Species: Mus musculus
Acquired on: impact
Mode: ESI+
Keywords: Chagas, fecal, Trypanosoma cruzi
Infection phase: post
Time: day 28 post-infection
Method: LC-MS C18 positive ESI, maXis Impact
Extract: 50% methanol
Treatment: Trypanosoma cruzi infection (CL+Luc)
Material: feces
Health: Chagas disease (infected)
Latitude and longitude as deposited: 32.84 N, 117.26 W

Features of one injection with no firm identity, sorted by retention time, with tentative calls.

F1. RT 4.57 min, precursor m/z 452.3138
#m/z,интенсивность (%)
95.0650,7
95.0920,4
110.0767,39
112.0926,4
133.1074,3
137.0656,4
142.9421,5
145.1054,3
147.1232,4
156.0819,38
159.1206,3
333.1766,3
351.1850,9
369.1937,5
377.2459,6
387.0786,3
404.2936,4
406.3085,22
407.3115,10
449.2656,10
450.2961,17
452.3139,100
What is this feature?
The ion is C24H42N3O5+. This scan alone may not settle the call.

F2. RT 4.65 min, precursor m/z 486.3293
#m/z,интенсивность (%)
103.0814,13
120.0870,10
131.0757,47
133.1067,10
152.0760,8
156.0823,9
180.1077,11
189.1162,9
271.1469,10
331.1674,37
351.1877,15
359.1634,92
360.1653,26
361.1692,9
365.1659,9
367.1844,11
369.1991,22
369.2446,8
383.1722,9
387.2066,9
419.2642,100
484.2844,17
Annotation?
Small ions: 156.0823 C11H10N+. No confident formula. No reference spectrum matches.

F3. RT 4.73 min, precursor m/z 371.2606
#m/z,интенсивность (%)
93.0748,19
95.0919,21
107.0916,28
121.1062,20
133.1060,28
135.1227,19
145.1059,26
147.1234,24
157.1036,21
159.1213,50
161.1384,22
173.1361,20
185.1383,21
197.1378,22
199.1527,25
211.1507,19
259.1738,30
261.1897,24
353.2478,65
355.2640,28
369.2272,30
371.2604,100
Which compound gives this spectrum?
The ion is C24H35O3+. Some main peaks are unassigned, so the spectrum may be mixed.
